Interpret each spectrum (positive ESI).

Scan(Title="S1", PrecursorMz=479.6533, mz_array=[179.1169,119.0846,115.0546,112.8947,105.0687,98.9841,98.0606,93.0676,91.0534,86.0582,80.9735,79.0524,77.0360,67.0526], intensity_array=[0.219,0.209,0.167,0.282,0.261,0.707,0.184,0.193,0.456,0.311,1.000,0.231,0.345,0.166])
Small ions: 115.0546 C9H7+. No confident formula. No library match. Elutes at 303 s.

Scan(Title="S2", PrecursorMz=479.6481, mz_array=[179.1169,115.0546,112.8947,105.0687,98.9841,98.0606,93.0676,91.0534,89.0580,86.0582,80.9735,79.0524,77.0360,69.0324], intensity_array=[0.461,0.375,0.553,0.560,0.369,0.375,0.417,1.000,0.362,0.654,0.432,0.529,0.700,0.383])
Small ions: 115.0546 C9H7+. No confident formula. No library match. Elutes at 299 s.

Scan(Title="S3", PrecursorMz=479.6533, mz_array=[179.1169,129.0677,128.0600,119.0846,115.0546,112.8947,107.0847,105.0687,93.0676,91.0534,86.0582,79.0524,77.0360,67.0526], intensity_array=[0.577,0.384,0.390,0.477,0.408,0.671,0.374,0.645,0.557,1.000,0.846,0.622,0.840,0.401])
Small ions: 115.0546 C9H7+. No confident formula. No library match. Elutes at 307 s.

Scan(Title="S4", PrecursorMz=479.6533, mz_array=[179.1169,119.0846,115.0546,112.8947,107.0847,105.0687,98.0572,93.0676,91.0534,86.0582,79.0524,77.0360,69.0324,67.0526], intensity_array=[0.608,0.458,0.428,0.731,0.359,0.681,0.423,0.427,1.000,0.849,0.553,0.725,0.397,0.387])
Small ions: 115.0546 C9H7+. No confident formula. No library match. Elutes at 307 s.

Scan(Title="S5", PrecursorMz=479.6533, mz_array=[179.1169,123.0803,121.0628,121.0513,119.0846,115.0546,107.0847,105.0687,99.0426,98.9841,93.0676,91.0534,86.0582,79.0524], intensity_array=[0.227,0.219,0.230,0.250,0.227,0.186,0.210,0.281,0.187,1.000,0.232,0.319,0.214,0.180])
Small ions: 123.0803 C8H11O+, 121.0513 C5H5N4+, 115.0546 C9H7+. No confident formula. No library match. Elutes at 305 s.

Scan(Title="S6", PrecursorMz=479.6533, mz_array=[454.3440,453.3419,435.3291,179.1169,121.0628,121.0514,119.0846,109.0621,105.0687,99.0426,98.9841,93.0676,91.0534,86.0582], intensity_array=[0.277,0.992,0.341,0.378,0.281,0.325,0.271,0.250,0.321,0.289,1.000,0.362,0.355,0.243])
Small ions: 121.0514 C5H5N4+. No confident formula. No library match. Elutes at 299 s.

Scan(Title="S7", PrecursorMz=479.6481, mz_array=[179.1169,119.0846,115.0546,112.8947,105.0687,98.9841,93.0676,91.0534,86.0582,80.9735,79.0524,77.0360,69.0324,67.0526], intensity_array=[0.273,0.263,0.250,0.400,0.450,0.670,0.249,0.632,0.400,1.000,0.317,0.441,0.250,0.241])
Small ions: 115.0546 C9H7+. No confident formula. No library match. Elutes at 304 s.

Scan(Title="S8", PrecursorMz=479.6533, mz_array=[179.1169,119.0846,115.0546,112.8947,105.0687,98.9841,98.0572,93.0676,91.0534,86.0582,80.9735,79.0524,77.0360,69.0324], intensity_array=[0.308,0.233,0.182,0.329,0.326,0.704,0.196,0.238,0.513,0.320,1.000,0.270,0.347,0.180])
Small ions: 115.0546 C9H7+. No confident formula. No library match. Elutes at 301 s.

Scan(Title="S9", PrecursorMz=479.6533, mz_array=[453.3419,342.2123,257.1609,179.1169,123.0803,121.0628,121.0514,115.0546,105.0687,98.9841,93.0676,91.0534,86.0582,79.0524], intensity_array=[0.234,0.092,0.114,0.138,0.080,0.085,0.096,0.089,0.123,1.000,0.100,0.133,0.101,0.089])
Small ions: 123.0803 C8H11O+, 121.0514 C5H5N4+, 115.0546 C9H7+. No confident formula. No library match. Elutes at 300 s.

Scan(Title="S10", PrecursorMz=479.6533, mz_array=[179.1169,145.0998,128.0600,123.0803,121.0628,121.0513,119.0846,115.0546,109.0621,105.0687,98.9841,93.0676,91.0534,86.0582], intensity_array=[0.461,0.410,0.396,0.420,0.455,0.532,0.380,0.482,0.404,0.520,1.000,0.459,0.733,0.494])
Small ions: 123.0803 C8H11O+, 121.0513 C5H5N4+, 115.0546 C9H7+. No confident formula. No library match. Elutes at 306 s.

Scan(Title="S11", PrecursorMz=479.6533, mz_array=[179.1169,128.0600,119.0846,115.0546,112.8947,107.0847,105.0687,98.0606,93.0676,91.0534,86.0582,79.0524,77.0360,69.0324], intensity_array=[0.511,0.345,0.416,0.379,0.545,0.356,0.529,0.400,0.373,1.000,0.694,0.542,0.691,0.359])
Small ions: 115.0546 C9H7+. No confident formula. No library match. Elutes at 299 s.

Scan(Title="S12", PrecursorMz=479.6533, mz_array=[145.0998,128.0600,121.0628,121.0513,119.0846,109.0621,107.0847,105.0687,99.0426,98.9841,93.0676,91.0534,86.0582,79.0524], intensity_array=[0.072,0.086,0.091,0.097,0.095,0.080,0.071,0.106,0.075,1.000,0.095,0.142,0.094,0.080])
Small ions: 121.0513 C5H5N4+. No confident formula. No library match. Elutes at 304 s.

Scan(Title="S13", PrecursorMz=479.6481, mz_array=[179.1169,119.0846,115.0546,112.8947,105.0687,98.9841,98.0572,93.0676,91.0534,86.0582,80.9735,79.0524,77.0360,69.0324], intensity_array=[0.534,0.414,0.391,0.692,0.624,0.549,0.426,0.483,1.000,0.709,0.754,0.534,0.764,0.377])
Small ions: 115.0546 C9H7+. No confident formula. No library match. Elutes at 305 s.

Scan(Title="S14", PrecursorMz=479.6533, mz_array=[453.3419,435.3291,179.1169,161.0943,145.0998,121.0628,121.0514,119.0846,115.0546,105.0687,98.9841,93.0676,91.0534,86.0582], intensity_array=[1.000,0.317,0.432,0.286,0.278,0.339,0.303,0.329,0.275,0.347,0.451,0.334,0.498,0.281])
Small ions: 121.0514 C5H5N4+, 115.0546 C9H7+. No confident formula. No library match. Elutes at 299 s.

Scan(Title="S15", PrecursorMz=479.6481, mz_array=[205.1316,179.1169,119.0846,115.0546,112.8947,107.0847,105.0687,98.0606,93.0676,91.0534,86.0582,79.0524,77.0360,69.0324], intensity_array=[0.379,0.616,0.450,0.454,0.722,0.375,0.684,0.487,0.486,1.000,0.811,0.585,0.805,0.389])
Small ions: 115.0546 C9H7+. No confident formula. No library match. Elutes at 306 s.

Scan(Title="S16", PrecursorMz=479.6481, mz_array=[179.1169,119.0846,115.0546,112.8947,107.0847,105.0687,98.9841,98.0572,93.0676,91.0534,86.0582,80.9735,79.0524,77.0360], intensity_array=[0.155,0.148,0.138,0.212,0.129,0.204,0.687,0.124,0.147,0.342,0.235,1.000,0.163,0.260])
Small ions: 115.0546 C9H7+. No confident formula. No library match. Elutes at 302 s.

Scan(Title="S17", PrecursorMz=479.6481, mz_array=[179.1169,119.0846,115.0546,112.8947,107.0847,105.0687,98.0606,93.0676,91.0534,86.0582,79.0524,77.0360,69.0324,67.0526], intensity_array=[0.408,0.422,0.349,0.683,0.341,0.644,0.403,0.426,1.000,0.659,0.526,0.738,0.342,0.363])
Small ions: 115.0546 C9H7+. No confident formula. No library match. Elutes at 298 s.

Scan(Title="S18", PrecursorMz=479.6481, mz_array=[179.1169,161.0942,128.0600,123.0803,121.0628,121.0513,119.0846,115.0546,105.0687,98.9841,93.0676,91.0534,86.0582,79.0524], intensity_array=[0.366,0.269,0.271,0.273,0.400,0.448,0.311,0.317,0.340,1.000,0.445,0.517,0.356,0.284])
Small ions: 123.0803 C8H11O+, 121.0513 C5H5N4+, 115.0546 C9H7+. No confident formula. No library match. Elutes at 305 s.

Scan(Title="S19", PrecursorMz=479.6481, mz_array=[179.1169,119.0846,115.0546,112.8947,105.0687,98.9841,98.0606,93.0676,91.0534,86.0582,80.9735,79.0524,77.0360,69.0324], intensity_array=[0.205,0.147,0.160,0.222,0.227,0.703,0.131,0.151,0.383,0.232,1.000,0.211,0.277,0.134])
Small ions: 115.0546 C9H7+. No confident formula. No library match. Elutes at 301 s.

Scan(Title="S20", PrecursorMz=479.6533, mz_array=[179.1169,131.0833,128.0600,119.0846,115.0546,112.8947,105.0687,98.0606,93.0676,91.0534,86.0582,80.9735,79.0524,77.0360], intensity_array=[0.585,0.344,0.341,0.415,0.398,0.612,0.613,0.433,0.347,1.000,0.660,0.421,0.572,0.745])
Small ions: 115.0546 C9H7+. No confident formula. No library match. Elutes at 305 s.

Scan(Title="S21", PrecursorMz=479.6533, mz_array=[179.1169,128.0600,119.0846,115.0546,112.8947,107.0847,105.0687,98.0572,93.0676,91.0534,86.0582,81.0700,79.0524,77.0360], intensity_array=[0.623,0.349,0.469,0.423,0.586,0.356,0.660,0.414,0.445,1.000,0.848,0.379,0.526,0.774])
Small ions: 115.0546 C9H7+, 81.0700 C6H9+. No confident formula. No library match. Elutes at 306 s.

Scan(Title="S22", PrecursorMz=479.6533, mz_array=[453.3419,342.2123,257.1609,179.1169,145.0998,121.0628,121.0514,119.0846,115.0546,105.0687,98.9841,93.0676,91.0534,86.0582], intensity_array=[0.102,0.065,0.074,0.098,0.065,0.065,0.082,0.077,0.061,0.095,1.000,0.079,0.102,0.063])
Small ions: 121.0514 C5H5N4+, 115.0546 C9H7+. No confident formula. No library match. Elutes at 301 s.

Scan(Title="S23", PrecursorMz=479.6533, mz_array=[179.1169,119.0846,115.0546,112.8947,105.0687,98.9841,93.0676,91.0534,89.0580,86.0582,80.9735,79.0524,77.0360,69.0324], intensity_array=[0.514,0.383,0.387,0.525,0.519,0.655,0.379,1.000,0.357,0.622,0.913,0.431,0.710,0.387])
Small ions: 115.0546 C9H7+. No confident formula. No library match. Elutes at 300 s.

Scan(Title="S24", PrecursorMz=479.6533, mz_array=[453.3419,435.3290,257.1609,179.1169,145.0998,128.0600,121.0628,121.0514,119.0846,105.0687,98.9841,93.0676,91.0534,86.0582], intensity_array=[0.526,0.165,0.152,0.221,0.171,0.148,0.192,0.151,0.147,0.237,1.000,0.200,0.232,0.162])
Small ions: 121.0514 C5H5N4+. No confident formula. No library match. Elutes at 300 s.

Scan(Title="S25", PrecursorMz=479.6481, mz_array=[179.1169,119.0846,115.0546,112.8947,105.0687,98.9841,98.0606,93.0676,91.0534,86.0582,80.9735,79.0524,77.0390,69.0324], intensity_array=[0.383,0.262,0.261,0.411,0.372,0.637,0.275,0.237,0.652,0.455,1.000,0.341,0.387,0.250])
Small ions: 115.0546 C9H7+, 77.0390 C6H5+. No confident formula. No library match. Elutes at 300 s.

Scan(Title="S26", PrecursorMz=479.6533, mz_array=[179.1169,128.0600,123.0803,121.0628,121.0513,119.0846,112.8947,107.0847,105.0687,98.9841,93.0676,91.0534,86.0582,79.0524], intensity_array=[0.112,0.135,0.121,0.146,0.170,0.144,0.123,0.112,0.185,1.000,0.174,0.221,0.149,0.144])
Small ions: 123.0803 C8H11O+, 121.0513 C5H5N4+. No confident formula. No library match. Elutes at 304 s.

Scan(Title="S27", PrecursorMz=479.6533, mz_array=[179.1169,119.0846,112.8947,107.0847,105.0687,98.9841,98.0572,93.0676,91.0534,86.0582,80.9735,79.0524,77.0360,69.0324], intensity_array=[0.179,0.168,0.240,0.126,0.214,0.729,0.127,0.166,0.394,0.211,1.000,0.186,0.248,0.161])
No confident formula. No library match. Elutes at 302 s.

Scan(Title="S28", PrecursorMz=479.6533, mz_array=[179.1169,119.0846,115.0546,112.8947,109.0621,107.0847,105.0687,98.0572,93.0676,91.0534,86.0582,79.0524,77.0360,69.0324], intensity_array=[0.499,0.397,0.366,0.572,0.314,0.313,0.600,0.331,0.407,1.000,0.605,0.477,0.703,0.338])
Small ions: 115.0546 C9H7+. No confident formula. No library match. Elutes at 308 s.

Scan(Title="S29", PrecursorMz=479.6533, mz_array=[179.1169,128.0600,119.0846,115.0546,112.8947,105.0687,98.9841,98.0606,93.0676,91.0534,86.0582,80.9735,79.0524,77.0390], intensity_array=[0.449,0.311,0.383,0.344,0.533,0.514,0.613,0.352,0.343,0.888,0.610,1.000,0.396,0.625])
Small ions: 115.0546 C9H7+, 77.0390 C6H5+. No confident formula. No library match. Elutes at 304 s.

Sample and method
Study organism: Water
Method: in-house method, reversed-phase LC-HRMS
Material: drinking water passive sampler extract
Keywords: Network
MassIVE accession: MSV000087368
